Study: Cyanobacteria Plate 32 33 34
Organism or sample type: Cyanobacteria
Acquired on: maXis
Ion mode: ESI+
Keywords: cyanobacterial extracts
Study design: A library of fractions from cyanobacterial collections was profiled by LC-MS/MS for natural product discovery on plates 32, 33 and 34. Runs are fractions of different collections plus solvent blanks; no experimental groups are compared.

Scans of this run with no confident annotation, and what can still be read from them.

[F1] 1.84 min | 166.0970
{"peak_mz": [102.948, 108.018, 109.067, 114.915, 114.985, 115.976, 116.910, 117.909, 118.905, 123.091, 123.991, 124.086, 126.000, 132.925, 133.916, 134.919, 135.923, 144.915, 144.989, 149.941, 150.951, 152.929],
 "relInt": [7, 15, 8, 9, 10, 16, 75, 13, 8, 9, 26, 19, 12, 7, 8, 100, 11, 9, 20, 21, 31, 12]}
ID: Mass differences fit C2H2O to 124.086. By mass alone: 124.086 C6H10N3+, 108.018 C4H2N3O+.

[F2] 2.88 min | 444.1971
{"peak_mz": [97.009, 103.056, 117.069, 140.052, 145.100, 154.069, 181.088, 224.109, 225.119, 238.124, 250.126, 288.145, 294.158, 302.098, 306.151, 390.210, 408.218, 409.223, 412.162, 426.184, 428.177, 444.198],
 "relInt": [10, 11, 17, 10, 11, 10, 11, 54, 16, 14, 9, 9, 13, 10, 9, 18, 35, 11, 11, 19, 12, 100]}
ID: Mass differences fit HCl to 408.218.

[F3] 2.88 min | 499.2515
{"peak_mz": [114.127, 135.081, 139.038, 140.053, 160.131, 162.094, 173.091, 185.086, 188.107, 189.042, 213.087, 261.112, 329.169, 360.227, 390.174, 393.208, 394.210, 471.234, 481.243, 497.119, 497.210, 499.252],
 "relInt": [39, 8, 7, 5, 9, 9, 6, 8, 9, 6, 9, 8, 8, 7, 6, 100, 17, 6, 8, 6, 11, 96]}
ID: By mass alone: 135.081 C9H11O+, 114.127 C7H16N+.

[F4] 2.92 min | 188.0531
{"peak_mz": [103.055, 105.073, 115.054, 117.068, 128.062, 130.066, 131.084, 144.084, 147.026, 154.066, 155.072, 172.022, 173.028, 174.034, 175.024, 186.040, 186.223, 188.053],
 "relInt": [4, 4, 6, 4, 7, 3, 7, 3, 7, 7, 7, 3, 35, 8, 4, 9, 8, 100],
 "ion": ["C8H7+ loss of C3H3NS", "", "C9H7+ loss of C2H3NS", "", "C10H8+•", "", "", "", "C9H7S+ loss of C2H3N", "C11H8N+ loss of H2S", "", "C10H6NS+ loss of CH4", "C10H7NS+•", "", "", "", "", "C11H10NS+ precursor"]}
ID: Tentative composition C11H10NS+. May be an in-source fragment. (p = 0.84)

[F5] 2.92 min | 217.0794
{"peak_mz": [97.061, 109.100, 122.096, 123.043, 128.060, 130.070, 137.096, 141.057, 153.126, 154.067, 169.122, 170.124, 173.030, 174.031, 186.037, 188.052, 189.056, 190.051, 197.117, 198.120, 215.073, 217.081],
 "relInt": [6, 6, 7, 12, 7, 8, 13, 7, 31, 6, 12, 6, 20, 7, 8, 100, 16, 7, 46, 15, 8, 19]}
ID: Ion C12H13N2S+, likely [M+H]+ of C12H12N2S; structure open. Much of the strong signal is not assigned to this ion.

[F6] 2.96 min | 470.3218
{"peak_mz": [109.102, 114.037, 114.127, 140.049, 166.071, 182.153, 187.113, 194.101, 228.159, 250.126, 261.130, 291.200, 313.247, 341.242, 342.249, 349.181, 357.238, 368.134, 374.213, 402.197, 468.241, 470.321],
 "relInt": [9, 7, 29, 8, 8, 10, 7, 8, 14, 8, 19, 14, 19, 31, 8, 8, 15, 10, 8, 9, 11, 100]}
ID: By mass alone: 114.127 C7H16N+, 109.102 C8H13+.

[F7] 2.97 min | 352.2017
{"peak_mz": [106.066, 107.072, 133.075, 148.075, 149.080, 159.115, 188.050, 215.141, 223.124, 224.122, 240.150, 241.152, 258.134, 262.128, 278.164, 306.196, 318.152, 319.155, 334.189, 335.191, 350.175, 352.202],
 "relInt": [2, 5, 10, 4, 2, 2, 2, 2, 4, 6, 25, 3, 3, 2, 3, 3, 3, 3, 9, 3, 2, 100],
 "ion": ["", "C7H9N+•", "", "C9H10NO+", "", "", "", "", "C15H15N2+", "", "C15H18N3+", "", "", "", "C18H20N3+ loss of C3H6O2", "C20H24N3+ loss of CH2O2", "", "C21H21NO2+•", "C21H24N3O+ loss of H2O", "", "", "C21H26N3O2+ precursor"]}
ID: Ion C21H26N3O2+, likely [M+H]+ of C21H25N3O2; structure open. (p = 0.83)

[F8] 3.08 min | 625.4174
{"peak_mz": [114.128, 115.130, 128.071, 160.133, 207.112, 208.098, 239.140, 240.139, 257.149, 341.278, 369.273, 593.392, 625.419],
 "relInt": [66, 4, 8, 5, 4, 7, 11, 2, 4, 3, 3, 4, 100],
 "ion": ["C7H16N+", "", "C6H10NO2+", "C8H18NO2+", "C11H15N2O2+", "C11H14NO3+", "C12H19N2O3+", "", "C12H21N2O4+", "C19H37N2O3+", "", "C31H53N4O7+ loss of CH4O", "C32H57N4O8+ precursor"]}
ID: Ion C32H57N4O8+, likely [M+H]+ of C32H56N4O8; structure open. (p = 0.86)

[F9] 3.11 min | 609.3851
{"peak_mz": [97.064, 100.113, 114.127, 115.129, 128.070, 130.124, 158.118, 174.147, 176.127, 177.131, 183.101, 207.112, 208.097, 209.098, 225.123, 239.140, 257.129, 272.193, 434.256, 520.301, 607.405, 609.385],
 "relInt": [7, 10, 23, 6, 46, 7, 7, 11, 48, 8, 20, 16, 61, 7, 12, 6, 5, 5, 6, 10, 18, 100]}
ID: By mass alone: 114.127 C7H16N+, 100.113 C6H14N+.

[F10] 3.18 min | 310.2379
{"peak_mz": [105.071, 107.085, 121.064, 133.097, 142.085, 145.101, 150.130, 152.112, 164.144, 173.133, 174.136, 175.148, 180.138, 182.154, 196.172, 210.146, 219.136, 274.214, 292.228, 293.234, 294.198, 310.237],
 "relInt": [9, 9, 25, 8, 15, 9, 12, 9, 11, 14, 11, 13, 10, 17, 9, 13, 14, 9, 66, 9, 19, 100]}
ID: Ion C18H32NO3+, likely [M+H]+ of C18H31NO3; structure open.

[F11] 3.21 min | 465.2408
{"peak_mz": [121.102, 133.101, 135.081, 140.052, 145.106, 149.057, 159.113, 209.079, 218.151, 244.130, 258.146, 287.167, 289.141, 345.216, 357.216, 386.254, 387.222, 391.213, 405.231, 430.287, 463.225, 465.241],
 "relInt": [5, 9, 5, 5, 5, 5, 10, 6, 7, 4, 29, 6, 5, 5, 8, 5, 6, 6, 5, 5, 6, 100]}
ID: By mass alone: 133.101 C10H13+, 121.102 C9H13+.

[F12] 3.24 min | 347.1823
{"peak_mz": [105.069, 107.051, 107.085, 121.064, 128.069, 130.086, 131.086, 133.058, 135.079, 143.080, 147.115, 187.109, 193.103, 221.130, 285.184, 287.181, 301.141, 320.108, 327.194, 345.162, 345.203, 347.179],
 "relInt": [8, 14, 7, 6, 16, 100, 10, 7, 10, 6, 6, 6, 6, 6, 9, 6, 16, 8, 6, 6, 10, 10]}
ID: The ion is C18H28NaO5+. This ion alone may not settle the call. Much of the strong signal is not assigned to this ion.

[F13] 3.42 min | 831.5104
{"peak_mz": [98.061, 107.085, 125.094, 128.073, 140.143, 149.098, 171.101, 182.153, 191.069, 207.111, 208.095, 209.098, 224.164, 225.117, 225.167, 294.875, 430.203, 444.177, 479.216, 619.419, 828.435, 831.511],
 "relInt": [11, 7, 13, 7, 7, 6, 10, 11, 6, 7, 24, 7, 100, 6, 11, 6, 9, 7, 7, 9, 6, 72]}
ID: By mass alone: 140.143 C9H18N+, 107.085 C8H11+, 98.061 C5H8NO+.

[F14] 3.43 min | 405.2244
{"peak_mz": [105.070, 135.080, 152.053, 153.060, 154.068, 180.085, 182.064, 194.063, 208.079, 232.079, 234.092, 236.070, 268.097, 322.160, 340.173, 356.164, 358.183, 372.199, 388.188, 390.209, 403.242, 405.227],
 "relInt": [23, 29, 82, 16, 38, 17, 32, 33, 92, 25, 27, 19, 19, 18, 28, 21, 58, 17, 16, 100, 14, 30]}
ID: By mass alone: 105.070 C8H9+.

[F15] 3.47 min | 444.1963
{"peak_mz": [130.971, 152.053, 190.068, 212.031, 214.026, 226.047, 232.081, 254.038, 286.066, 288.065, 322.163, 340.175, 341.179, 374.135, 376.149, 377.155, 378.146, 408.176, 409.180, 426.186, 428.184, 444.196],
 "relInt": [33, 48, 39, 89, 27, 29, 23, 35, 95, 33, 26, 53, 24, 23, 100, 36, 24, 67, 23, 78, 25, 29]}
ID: Mass differences fit H2O to 426.186, 2 H2O to 408.176.

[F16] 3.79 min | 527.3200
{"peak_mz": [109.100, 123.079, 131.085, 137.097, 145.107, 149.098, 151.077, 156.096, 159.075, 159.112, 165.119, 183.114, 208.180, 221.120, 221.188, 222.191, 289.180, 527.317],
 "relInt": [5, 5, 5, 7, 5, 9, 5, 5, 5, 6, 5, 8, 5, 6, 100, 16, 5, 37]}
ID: By mass alone: 137.097 C9H13O+, 109.100 C8H13+.

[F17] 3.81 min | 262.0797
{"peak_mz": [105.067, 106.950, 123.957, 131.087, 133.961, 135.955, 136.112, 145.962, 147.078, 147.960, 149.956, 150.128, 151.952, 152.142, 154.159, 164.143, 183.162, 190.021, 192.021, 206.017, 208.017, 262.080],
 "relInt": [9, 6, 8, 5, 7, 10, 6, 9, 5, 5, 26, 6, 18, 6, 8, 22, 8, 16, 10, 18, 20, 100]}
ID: Mass differences fit C4H8 to 206.017.

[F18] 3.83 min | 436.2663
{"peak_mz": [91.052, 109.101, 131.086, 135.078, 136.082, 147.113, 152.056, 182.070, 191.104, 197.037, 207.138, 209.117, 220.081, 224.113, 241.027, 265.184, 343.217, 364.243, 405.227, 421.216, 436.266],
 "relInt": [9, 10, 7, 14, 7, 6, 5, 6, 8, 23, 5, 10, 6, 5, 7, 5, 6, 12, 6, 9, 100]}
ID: By mass alone: 131.086 C10H11+, 109.101 C8H13+.

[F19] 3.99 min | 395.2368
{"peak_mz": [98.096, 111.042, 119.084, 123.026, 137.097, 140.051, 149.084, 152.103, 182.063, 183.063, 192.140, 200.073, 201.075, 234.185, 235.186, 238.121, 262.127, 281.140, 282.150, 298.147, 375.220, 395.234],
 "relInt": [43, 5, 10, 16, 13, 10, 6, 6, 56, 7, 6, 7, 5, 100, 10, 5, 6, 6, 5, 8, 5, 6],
 "ion": ["C6H12N+", "", "", "C7H7S+", "", "", "", "", "C9H12NOS+", "", "C9H22NOS+", "C9H14NO2S+", "", "C15H24NO+", "", "", "C15H20NOS+", "", "C15H24NO2S+", "C15H24NO3S+ loss of C6H11N", "", "C21H35N2O3S+ precursor"]}
ID: Tentative composition C21H35N2O3S+. (p = 0.59)

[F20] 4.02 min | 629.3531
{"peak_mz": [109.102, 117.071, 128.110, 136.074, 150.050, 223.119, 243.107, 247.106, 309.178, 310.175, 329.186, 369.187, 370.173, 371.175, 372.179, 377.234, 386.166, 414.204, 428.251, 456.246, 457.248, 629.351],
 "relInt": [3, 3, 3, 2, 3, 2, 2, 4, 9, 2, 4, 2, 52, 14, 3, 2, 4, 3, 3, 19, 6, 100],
 "ion": ["C8H13+", "", "", "C6H11NNaO+", "C3H8N3O4+", "", "", "", "", "", "", "", "C18H25N3NaO4+", "", "", "", "", "C22H28N3O5+", "C22H35N3NaO4+", "", "", "C31H50N4NaO8+ precursor"]}
ID: Tentative composition C31H50N4NaO8+. (p = 0.51)

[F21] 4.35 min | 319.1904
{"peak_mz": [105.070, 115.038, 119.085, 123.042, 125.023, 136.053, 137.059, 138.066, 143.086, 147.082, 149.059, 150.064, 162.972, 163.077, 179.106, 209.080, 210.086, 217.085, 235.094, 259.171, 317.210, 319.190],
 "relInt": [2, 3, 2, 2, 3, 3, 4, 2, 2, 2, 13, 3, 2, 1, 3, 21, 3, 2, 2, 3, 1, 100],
 "ion": ["C8H9+", "C5H7O3+", "C9H11+", "", "C6H5O3+", "C8H8O2+•", "C8H9O2+", "", "C11H11+", "", "C9H9O2+", "", "", "", "C11H15O2+", "C11H13O4+", "", "C13H13O3+", "", "C17H23O2+ loss of C2H4O2", "", "C19H27O4+ precursor"]}
ID: Tentatively CCC=CCC=CCCCc1cc(=O)cc(CCC(=O)OC)o1 or a related isomer (C19H26O4, [M+H]+). (p = 0.65).
Ranked candidates for C19H26O4 [M+H]+: 0.65 CCC=CCC=CCCCc1cc(=O)cc(CCC(=O)OC)o1; 0.35 other

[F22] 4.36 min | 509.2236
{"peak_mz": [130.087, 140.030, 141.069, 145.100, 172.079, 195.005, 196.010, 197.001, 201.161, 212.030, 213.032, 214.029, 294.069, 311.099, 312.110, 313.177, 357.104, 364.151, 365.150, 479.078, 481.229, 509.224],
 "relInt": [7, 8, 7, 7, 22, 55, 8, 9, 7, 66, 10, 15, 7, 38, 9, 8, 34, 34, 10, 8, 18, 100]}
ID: Mass differences fit CO to 481.229. By mass alone: 130.087 C6H12NO2+.
